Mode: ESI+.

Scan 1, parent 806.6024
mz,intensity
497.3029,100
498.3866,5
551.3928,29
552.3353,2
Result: Best ion formula, uncertain: C47H85NO7P+. Observed at 59.2 min.

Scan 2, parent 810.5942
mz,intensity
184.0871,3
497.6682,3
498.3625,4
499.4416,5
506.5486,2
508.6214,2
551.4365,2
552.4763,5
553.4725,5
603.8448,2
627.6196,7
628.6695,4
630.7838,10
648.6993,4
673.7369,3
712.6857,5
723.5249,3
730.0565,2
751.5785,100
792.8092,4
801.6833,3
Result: Best ion formula, uncertain: C46H85NO8P+. A better scan would help confirm this. Observed at 59.3 min.

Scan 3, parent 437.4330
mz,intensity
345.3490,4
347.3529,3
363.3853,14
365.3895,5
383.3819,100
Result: Best ion formula, uncertain: C29H57O2+. Another ion of the same compound would help confirm this. Some main peaks are unassigned, so the spectrum may be mixed. Observed at 59.3 min.

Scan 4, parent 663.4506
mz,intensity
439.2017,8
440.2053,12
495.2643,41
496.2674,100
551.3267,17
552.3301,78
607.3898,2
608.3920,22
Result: [M+H]+ of C42H63O4P, probably Tris(2,4-di-tert-butylphenyl)phosphate, CC(C)(C)c1ccc(OP(=O)(Oc2ccc(C(C)(C)C)cc2C(C)(C)C)Oc2ccc(C(C)(C)C)cc2C(C)(C)C)c(C(C)(C)C)c1. Some main peaks are unassigned, so the spectrum may be mixed. Observed at 59.3 min.

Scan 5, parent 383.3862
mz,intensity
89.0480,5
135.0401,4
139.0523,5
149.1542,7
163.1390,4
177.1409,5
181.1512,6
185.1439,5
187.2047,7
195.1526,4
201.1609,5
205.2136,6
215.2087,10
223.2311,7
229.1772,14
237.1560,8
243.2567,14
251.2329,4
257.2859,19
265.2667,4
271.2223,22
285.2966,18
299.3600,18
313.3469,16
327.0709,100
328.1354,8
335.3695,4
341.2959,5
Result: Best ion formula, uncertain: C25H51O2+. Some main peaks are unassigned, so the spectrum may be mixed. Observed at 59.3 min.

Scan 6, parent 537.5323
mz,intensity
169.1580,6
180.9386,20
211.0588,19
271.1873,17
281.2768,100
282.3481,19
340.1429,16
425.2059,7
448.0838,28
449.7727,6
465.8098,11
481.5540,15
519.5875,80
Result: Composition C34H69N2O2+; not identified further. A better scan would help confirm this. Observed at 59.4 min.

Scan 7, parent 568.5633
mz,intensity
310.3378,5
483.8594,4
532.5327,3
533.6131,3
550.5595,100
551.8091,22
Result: Composition C36H74NO3+; not identified further. Observed at 59.6 min.

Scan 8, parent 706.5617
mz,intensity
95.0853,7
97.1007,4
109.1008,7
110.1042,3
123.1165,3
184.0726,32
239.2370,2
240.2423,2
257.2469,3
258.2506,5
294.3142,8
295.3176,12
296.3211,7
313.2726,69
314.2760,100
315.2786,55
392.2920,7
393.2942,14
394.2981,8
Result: Best ion formula, uncertain: C39H79NO7P+. The selected precursor is its M+2 isotope peak. Observed at 59.6 min.

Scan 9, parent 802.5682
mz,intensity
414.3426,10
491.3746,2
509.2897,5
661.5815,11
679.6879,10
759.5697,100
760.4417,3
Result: Best ion formula, uncertain: C45H82NNaO7P+. A better scan would help confirm this. Observed at 59.6 min.

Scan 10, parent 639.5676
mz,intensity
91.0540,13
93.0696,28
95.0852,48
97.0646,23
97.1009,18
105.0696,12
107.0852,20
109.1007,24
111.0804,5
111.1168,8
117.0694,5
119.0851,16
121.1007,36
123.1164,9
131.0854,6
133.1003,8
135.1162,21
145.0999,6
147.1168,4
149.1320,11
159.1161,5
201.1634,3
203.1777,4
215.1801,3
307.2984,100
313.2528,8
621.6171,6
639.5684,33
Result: Best ion formula, uncertain: C43H75O3+. Observed at 59.6 min.

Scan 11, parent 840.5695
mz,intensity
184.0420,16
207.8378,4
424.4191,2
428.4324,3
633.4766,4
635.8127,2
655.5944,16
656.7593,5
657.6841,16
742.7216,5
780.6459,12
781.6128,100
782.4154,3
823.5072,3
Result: Best ion formula, uncertain: C46H83NO10P+. Observed at 59.7 min.

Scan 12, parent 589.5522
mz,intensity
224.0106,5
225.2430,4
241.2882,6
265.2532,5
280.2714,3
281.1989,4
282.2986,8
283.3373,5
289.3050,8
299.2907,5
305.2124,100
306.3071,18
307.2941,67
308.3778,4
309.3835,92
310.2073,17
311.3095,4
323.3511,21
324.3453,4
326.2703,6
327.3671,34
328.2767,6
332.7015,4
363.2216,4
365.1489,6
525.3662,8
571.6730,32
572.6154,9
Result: Composition C39H73O3+; not identified further. A better scan would help confirm this. Observed at 59.9 min.

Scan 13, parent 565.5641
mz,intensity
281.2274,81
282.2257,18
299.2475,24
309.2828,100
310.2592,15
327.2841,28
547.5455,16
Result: Composition C36H73N2O2+; not identified further. A better scan would help confirm this. Some main peaks are unassigned, so the spectrum may be mixed. Observed at 59.9 min.

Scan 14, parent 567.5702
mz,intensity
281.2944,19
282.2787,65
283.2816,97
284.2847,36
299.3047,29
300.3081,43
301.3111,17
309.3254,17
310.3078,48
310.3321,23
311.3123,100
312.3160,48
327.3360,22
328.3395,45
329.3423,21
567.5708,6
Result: Composition C36H73N2O2+; not identified further. The selected precursor is its M+2 isotope peak. Observed at 60.0 min.

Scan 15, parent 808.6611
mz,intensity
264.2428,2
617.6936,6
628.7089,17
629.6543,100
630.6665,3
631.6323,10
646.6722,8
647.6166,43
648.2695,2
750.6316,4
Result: Composition C48H90NO8+; not identified further. A better scan would help confirm this. Observed at 60.1 min.

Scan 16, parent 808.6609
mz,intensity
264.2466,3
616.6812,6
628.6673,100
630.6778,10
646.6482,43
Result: Composition C48H90NO8+; not identified further. A better scan would help confirm this. Observed at 60.2 min.

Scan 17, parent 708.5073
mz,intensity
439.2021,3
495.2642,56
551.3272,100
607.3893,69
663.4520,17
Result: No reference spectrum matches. Tentative formulas, best first: C44H71NO4P+ (score 0.13, explains 100%). Neutral losses: C2H7N to 663.4520. Observed at 60.5 min.

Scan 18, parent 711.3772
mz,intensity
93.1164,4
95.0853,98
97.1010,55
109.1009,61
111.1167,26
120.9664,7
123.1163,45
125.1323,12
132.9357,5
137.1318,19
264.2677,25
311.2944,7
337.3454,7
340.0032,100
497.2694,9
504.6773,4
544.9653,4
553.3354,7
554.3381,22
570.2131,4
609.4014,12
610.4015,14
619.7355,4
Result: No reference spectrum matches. Formula: undetermined. By mass alone: 109.1009 C8H13+, 97.1010 C7H13+, 95.0853 C7H11+. Observed at 60.6 min.

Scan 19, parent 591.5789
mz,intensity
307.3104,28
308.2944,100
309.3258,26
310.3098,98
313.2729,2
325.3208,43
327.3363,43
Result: [M+H]+ of C38H74N2O2; a weak lead is N-[2-[[(Z)-octadec-9-enoyl]amino]ethyl]octadecanamide, CCCCCCCCC=CCCCCCCCC(=O)NCCNC(=O)CCCCCCCCCCCCCCCCC or something close to it. Likely class: Fatty Acyls. Observed at 60.7 min.
Possible structures for C38H74N2O2 [M+H]+ (probability): N-[2-[[(Z)-octadec-9-enoyl]amino]ethyl]octadecanamide, CCCCCCCCC=CCCCCCCCC(=O)NCCNC(=O)CCCCCCCCCCCCCCCCC (0.64); something else (0.36)

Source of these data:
Organism or sample type: Mus musculus
MS platform: LTQ Orbitrap Velos
Time: 4 days
Treatment: mock (PBS)
Extract: MPLEx chloroform/methanol, lipid phase
Material: brain cortex
Strain: C57BL/6J
Method: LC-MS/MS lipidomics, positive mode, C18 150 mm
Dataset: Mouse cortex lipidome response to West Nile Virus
Keywords: omics, lipidomics, WNV
